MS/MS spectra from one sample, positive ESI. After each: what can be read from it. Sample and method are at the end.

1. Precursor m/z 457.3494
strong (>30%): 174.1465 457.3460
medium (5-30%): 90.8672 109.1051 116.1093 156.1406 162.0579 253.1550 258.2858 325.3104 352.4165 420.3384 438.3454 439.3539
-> Neutral losses: C5H8O4 to 325.3104. It comes off at 8.3 min.

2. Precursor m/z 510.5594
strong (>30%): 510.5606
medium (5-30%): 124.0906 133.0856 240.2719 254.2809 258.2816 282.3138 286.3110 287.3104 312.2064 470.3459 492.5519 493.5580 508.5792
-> Tentative composition C34H72NO+. It comes off at 8.3 min.

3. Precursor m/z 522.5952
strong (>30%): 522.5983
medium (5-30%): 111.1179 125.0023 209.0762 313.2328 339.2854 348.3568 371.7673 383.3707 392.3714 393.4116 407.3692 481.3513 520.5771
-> Tentative composition C36H76N+. It comes off at 8.4 min.

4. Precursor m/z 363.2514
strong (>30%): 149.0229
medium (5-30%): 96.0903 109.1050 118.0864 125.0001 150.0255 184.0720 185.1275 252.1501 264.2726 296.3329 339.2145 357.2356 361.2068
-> Tentative composition C22H35O4+. Class: Benzene and substituted derivatives. It comes off at 8.7 min.
Peak formulas, by exact mass: 149.0229 C8H5O3+ | 184.0720 C9H12O4+•

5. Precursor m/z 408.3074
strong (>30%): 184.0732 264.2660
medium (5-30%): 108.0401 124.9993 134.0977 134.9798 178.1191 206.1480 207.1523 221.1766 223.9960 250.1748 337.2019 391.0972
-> Ranked ion formulas (unconfirmed): C24H42NO4+ (49% of fragment height). It comes off at 8.7 min.

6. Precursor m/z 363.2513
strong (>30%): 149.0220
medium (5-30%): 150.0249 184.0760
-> [M+H]+ of C22H34O4; probably Diheptyl phthalate, CCCCCCCOC(=O)c1ccccc1C(=O)OCCCCCCC or a near isomer. This scan alone may not settle the call. It comes off at 8.9 min.
Structure candidates for C22H34O4 [M+H]+, most likely first: 0.08 Diheptyl phthalate, CCCCCCCOC(=O)c1ccccc1C(=O)OCCCCCCC | 0.04 2-tetradecoxycarbonylbenzoic acid, CCCCCCCCCCCCCCOC(=O)c1ccccc1C(=O)O | 0.04 Hexyl octyl phthalate, CCCCCCCCOC(=O)c1ccccc1C(=O)OCCCCCC | 0.04 2-O-nonyl 1-O-pentyl benzene-1,2-dicarboxylate, CCCCCCCCCOC(=O)c1ccccc1C(=O)OCCCCC | 0.04 2-O-heptan-4-yl 1-O-heptyl benzene-1,2-dicarboxylate, CCCCCCCOC(=O)c1ccccc1C(=O)OC(CCC)CCC | 0.76 none of these
Peak formulas, by exact mass: 149.0220 C8H5O3+

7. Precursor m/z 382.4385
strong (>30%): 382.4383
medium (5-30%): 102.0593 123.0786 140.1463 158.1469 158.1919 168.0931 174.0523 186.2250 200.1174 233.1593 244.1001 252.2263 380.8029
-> Tentative composition C26H56N+. This scan alone may not settle the call. It comes off at 9.1 min.

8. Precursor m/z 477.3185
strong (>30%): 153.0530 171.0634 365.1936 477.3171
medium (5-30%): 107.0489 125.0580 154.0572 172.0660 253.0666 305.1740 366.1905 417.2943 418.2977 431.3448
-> Likely formula C26H46O6 ([M+Na]+, ion C26H46NaO6+). It comes off at 9.3 min.
Structure candidates for C26H46O6 [M+Na]+, most likely first: 0.06 CCCCC(CC)COC(=O)C1CCC(OC(C)=O)CC1C(=O)OCC(CC)CCCC (in silico) | 0.04 CCCCC(CC)COC(=O)C1CC(OC(C)=O)CC(C(=O)OCC(CC)CCCC)C1 (in silico) | 0.90 none of these
Peak formulas, by exact mass: 107.0489 C7H7O+ | 125.0580 C5H10NaO2+ | 153.0530 C8H9O3+ | 171.0634 C8H11O4+ | 253.0666 C10H14NaO6+ | 365.1936 C18H30NaO6+ (C8H16 lost) | 417.2943 C24H42NaO4+ (C2H4O2 lost) | 477.3171 precursor

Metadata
Sample origin: Homo sapiens
Acquired on: maXis
Dose: pH 6.5
Material: cystic fibrosis sputum
Treatment: culture in medium at set pH
Clinical group: cystic fibrosis
Project: WinCF pH Experiment Dec 2015
